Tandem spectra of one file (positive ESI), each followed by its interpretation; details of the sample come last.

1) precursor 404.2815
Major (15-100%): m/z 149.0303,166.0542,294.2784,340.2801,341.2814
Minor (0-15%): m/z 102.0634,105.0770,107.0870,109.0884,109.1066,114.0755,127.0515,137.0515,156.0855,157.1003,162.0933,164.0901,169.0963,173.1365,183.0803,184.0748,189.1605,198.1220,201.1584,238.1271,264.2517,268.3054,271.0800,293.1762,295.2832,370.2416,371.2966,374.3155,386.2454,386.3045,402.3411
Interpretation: Ion formula C21H42NO4S+; adduct and structure open. A better scan would help confirm this. Retention time: 6.3 min.

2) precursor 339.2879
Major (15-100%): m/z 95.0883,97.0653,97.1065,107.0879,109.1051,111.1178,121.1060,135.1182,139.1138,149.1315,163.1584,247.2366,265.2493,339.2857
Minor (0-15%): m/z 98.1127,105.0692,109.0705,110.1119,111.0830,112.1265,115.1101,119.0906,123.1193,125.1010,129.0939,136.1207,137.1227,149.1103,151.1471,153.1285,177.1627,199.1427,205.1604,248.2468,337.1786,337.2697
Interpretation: Fragments with one fitting formula: 139.1138 C9H15O+, 135.1182 C10H15+, 111.1178 C8H15+. Formula: undetermined. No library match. Retention time: 7.2 min.

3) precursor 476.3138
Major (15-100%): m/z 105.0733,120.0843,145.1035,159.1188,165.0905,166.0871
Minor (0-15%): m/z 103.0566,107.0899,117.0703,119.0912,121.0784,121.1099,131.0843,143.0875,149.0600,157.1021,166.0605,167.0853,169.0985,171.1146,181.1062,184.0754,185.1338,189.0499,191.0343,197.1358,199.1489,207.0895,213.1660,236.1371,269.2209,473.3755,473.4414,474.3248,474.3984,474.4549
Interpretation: Ion formula C31H42NO3+; adduct and structure open. Some main peaks are unassigned, so the spectrum may be mixed. Retention time: 7.3 min.

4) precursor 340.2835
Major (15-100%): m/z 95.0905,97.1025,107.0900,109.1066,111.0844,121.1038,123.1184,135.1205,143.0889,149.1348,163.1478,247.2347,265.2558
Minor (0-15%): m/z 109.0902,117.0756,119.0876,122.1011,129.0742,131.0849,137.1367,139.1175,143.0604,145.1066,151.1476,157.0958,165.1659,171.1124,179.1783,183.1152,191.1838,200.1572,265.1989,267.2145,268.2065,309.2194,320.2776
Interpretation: Ion formula C20H38NO3+; adduct and structure open. Some main peaks are unassigned, so the spectrum may be mixed. Retention time: 6.9 min.

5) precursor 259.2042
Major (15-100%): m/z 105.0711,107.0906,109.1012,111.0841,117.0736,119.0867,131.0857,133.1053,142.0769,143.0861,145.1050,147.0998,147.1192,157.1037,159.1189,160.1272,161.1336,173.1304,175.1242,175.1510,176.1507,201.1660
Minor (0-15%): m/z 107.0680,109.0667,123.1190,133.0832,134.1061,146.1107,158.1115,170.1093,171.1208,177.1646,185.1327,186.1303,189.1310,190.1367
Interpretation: Best ion formula, uncertain: C18H27O+. This ion alone may not settle the call. Some main peaks are unassigned, so the spectrum may be mixed. Retention time: 7.0 min.

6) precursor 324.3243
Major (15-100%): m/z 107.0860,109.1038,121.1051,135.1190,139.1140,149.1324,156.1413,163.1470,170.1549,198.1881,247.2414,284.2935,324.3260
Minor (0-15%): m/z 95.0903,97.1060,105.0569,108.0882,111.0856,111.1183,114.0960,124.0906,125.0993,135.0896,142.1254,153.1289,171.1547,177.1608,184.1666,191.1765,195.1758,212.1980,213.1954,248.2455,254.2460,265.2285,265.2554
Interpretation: Best ion formula, uncertain: C21H42NO+. Retention time: 7.6 min.

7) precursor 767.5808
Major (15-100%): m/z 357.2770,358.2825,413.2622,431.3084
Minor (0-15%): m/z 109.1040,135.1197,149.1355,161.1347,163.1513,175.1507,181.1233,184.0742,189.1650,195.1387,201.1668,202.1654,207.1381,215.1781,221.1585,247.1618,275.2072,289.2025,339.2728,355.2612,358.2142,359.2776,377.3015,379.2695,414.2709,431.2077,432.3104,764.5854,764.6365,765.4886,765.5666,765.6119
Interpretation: [M+H]+ of C48H78O7; a weak lead is CC(CCC(=O)OC1CCC2(C)C(C1)CC(O)C1C2CCC2(C)C(C(C)CCC(=O)O)CCC12)C1CCC2C3C(O)CC4CC(O)CCC4(C)C3CCC12C or something close to it. Likely class: Steroids and steroid derivatives. Estimated probability 0.50. Retention time: 8.2 min.
Assigned peaks: 357.2770 = C24H37O2+ | 355.2612 = C24H35O2+ | 215.1781 = C16H23+ | 207.1381 = C13H19O2+ | 195.1387 = C12H19O2+

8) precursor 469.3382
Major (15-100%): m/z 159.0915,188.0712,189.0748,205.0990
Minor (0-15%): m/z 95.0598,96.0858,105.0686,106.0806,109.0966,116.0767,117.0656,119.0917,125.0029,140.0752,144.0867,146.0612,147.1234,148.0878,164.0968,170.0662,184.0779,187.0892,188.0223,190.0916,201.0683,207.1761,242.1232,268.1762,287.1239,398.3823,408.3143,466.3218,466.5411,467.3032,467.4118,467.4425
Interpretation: Probably FA 18:1 amide of tryptophan, C29H44N2O3, as [M+H]+. Estimated probability 0.76. Retention time: 7.4 min.
Assigned peaks: 207.1761 = C14H23O+ | 205.0990 = C11H13N2O2+ | 188.0712 = C11H10NO2+ | 184.0779 = C12H10NO+ | 159.0915 = C10H11N2+ | 146.0612 = C9H8NO+ | 117.0656 = C4H9N2O2+ | 105.0686 = C8H9+

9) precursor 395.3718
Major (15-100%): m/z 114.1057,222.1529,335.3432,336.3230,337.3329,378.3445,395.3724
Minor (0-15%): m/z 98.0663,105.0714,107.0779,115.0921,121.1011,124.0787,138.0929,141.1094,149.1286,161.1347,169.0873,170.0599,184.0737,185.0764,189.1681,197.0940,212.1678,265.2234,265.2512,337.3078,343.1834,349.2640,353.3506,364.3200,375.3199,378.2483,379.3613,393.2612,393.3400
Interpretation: C23H47N4O+; most likely C23H46N4O as [M+H]+. No structure assigned. Likely class: Fatty Acyls. Estimated probability 0.76. Retention time: 5.9 min.
Assigned peaks: 395.3724 = C23H47N4O+ precursor | 353.3506 = C22H45N2O+ loss of CH2N2 | 337.3329 = C20H41N4+ loss of C3H6O | 335.3432 = C22H43N2+ loss of CH4N2O | 265.2512 = C18H33O+ loss of C5H14N4 | 138.0929 = C8H12NO+ | 121.1011 = C9H13+ | 105.0714 = C8H9+

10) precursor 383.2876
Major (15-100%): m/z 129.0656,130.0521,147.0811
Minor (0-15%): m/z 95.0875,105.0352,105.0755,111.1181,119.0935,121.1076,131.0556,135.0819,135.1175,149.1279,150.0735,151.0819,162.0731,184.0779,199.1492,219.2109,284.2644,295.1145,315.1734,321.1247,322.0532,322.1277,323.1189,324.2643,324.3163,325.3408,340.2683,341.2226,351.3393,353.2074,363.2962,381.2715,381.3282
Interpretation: Probably FA 16:1 amide of glutamine, C21H38N2O4, as [M+H]+. Estimated probability 0.76. Retention time: 5.9 min.
Assigned peaks: 219.2109 = C16H27+ loss of C5H12N2O4 | 147.0811 = C10H11O+ | 135.1175 = C10H15+ | 129.0656 = C5H9N2O2+ | 105.0352 = C7H5O+ | 95.0875 = C7H11+

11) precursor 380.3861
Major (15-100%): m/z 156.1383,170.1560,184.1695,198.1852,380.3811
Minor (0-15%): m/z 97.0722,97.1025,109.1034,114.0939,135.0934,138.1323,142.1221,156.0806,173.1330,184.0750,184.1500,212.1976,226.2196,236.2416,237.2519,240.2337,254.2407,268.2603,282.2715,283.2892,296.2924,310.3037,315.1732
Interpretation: Fragments with one fitting formula: 170.1560 C10H20NO+, 97.1025 C7H13+. Candidate ion formulas, none certain: C25H50NO+ (48% of fragment height). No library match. Retention time: 8.5 min.

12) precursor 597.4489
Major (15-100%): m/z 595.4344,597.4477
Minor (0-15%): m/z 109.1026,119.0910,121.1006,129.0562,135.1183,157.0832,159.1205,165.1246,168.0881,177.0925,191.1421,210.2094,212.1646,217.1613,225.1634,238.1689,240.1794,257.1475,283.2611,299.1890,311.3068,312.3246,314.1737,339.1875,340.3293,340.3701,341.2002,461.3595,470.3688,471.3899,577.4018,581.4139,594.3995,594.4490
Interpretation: Fragments with one fitting formula: 135.1183 C10H15+, 109.1026 C8H13+. Formula: undetermined. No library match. Retention time: 8.6 min.

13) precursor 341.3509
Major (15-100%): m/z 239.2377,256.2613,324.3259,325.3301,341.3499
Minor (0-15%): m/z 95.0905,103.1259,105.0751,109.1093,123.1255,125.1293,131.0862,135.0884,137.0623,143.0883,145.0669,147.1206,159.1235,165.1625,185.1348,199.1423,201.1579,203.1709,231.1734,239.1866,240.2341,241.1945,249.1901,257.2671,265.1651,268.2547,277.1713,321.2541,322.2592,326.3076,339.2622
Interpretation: Best ion formula, uncertain: C21H45N2O+. A better scan would help confirm this. Estimated probability 0.81. Retention time: 5.6 min.
Assigned peaks: 341.3499 = C21H45N2O+ precursor | 324.3259 = C21H42NO+ loss of NH3 | 256.2613 = C16H34NO+ loss of C5H11N | 239.2377 = C16H31O+ loss of C5H14N2

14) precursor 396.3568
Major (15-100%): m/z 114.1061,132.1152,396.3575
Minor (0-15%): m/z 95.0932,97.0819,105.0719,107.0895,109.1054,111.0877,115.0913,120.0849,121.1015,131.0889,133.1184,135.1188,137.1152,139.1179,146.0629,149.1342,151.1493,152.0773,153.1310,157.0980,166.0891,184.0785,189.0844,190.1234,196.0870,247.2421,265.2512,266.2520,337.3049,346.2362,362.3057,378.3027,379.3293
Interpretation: Fragments with one fitting formula: 151.1493 C11H19+, 149.1342 C11H17+, 135.1188 C10H15+, 132.1152 C5H14N3O+. Formula: undetermined. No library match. Retention time: 6.3 min.

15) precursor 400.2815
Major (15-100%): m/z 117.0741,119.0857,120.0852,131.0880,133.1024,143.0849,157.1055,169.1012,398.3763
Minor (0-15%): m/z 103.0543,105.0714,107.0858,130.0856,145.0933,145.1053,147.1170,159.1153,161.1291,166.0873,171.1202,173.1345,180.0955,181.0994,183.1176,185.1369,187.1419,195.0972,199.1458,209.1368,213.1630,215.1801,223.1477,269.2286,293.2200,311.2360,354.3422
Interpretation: Ion formula C25H38NO3+; adduct and structure open. Some main peaks are unassigned, so the spectrum may be mixed. Retention time: 6.8 min.

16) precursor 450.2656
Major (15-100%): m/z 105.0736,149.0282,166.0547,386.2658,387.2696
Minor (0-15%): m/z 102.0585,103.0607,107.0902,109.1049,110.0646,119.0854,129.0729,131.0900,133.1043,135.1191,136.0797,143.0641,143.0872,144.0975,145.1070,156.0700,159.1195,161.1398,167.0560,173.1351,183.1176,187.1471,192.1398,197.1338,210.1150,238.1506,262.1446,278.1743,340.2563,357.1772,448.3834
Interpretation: C25H40NO4S+; most likely C25H39NO4S as [M+H]+. No structure assigned. Likely class: Carboxylic acids and derivatives. Estimated probability 0.94. Retention time: 5.9 min.
Assigned peaks: 278.1743 = C16H24NO3+ loss of C9H16OS | 262.1446 = C15H20NO3+ loss of C10H20OS | 197.1338 = C15H17+ | 192.1398 = C12H18NO+ | 187.1471 = C14H19+ | 183.1176 = C14H15+ | 173.1351 = C10H21S+ | 166.0547 = C5H12NO3S+ | 159.1195 = C9H19S+ | 149.0282 = C5H9O3S+ | 143.0872 = C11H11+ | 136.0797 = C5H14NOS+ | 133.1043 = C7H17S+ | 131.0900 = C7H15S+ | 129.0729 = C7H13S+ | 119.0854 = C9H11+ | 105.0736 = C5H13S+

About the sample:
Source given for the study: animalia
MS platform: maXis
Preparation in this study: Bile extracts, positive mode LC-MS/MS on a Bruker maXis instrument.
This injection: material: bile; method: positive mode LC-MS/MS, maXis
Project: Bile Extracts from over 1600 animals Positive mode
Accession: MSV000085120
